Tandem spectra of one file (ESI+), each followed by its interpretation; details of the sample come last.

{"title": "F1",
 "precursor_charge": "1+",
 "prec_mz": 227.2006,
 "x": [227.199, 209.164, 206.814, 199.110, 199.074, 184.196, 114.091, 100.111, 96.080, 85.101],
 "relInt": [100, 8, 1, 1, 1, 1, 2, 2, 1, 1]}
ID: Low-mass fragments fit 85.101 C6H13+. Eluted at 5 s.

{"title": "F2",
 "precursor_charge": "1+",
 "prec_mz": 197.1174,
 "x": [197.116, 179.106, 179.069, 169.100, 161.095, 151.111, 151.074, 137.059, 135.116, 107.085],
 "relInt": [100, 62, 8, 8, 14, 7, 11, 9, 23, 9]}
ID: [M+H]+ of C11H16O3; probably Loliolide, CC1(C)CC(O)CC2(C)OC(=O)C=C12 or a near isomer. Eluted at 8 s.
Ranked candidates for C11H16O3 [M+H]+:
Loliolide, CC1(C)CC(O)CC2(C)OC(=O)C=C12, p=0.44
none of these, p=0.56
Peak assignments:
107.085 = C8H11+ loss of C3H6O3
135.116 = C10H15+ loss of CH2O3
137.059 = C8H9O2+ loss of C3H8O
151.074 = C9H11O2+ loss of C2H6O
151.111 = C10H15O+ loss of CH2O2
161.095 = C11H13O+ loss of 2 H2O
179.106 = C11H15O2+ loss of H2O
197.116 = precursor

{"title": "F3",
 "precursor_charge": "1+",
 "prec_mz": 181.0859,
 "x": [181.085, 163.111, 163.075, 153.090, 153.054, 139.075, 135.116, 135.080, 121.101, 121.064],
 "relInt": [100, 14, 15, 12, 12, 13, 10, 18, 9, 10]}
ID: Likely formula C10H12O3 ([M+H]+, ion C10H13O3+). Eluted at 21 s.
Ranked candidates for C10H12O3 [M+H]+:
Anisyl acetate, COc1ccc(COC(C)=O)cc1, p=0.22
COc1ccc(CCC(=O)O)cc1, p=0.03
none of these, p=0.75
Peak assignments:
121.064 = C8H9O+ loss of C2H4O2
135.080 = C9H11O+ loss of CH2O2
139.075 = C8H11O2+ loss of C2H2O
153.054 = C8H9O3+ loss of C2H4
153.090 = C9H13O2+ loss of CO
163.075 = C10H11O2+ loss of H2O
181.085 = precursor

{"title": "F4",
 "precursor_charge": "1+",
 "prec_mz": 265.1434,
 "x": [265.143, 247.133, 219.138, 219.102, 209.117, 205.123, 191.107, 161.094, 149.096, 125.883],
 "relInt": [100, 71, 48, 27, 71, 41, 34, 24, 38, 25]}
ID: Likely formula C15H20O4 ([M+H]+, ion C15H21O4+). Eluted at 22 s.

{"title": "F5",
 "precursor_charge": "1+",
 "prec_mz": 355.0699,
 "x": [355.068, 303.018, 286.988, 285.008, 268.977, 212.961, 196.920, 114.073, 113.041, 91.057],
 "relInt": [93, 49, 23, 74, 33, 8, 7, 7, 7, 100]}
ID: Reads as siloxane background ion. This scan alone may not settle the call. Eluted at 23 s.

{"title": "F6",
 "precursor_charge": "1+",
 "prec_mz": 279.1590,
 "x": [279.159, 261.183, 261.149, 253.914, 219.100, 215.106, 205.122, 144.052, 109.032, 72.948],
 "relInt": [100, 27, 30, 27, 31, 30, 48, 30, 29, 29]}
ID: Tentative composition C16H23O4+. Eluted at 31 s.

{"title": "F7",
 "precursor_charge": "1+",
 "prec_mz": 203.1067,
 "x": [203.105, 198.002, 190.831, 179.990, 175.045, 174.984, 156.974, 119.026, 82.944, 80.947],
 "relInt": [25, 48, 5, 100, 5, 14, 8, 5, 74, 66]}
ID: Ion formula C13H15O2+; adduct and structure open. This scan alone may not settle the call. Much of the strong signal is not assigned to this ion. Eluted at 34 s.

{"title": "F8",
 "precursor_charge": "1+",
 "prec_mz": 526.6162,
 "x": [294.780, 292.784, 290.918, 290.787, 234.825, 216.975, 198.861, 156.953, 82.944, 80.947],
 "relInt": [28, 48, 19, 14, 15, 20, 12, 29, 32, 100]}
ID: Reads as inorganic or metal-containing ion. Eluted at 36 s.

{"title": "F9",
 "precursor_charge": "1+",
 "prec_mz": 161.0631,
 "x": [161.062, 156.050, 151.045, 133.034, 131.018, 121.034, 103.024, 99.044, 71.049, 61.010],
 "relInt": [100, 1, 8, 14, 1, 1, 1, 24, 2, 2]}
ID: Tentative composition C7H13O2S+. This scan alone may not settle the call. Eluted at 41 s.
Ranked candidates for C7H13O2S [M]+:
[(E)-4-methoxy-4-oxobut-2-enyl]-dimethylsulfanium, COC(=O)C=CC[S+](C)C, p=0.07
C=C(C[S+](C)C)C(=O)OC (in silico), p=0.04
CC(=O)C(=O)CC[S+](C)C (in silico), p=0.03
none of these, p=0.86
Peak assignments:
61.010 = C2H5S+
71.049 = C4H7O+ loss of C3H6OS
99.044 = C5H7O2+ loss of C2H6S
161.062 = precursor

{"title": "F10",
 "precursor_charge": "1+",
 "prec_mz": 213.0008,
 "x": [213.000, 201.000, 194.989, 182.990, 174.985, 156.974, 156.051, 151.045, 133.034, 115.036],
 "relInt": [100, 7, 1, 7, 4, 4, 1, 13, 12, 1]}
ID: Losses from the precursor: CH2O to 182.990, HPO3 to 133.034. Eluted at 44 s.

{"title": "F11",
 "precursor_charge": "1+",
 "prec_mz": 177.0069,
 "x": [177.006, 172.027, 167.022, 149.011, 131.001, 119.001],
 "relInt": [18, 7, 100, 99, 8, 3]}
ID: Reads as metal adduct ion. Eluted at 46 s.

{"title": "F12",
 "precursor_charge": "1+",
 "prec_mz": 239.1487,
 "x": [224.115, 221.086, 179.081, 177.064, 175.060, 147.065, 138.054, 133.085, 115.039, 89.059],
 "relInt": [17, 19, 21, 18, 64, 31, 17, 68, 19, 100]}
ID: Low-mass fragments fit 138.054 C7H8NO2+, 133.085 C6H13O3+, 89.059 C4H9O2+. Possible markers: 133.085 (polyethylene glycol unit), 89.059 (polyethylene glycol unit). Eluted at 49 s.

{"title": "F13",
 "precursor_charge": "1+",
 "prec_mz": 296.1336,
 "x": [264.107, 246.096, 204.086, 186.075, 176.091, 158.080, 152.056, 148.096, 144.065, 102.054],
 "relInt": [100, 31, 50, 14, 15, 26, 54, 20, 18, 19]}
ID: Likely formula C11H21NO8 ([M+H]+, ion C11H22NO8+). Eluted at 49 s.
Peak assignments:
102.054 = C4H8NO2+
144.065 = C6H10NO3+
148.096 = C6H14NO3+
158.080 = C7H12NO3+
176.091 = C7H14NO4+
186.075 = C8H12NO4+
204.086 = C8H14NO5+ loss of C3H8O3
246.096 = C10H16NO6+ loss of CH6O2
264.107 = C10H18NO7+ loss of CH4O

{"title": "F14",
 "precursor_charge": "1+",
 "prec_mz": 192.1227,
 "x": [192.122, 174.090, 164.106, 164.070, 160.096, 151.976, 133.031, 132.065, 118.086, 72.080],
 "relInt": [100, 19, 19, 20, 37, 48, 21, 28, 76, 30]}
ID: Likely formula C8H17NO4 ([M+H]+, ion C8H18NO4+). Eluted at 51 s.

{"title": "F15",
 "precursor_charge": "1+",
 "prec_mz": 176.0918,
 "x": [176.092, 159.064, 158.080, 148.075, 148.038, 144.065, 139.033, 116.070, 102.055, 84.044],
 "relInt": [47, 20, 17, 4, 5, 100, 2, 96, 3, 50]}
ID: Tentatively dimethyl 2-aminopentanedioate, COC(=O)CCC(N)C(=O)OC (C7H13NO4, [M+H]+). Eluted at 58 s.
Ranked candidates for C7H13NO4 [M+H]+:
dimethyl 2-aminopentanedioate, COC(=O)CCC(N)C(=O)OC, p=0.69
none of these, p=0.31
Peak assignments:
84.044 = C4H6NO+ loss of C3H8O3
116.070 = C5H10NO2+ loss of C2H4O2
144.065 = C6H10NO3+ loss of CH4O
158.080 = C7H12NO3+ loss of H2O
159.064 = C7H11O4+ loss of NH3
176.092 = precursor

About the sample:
Source given for the study: environmental samples
Mass spectrometer: LTQ Orbitrap Elite
Material: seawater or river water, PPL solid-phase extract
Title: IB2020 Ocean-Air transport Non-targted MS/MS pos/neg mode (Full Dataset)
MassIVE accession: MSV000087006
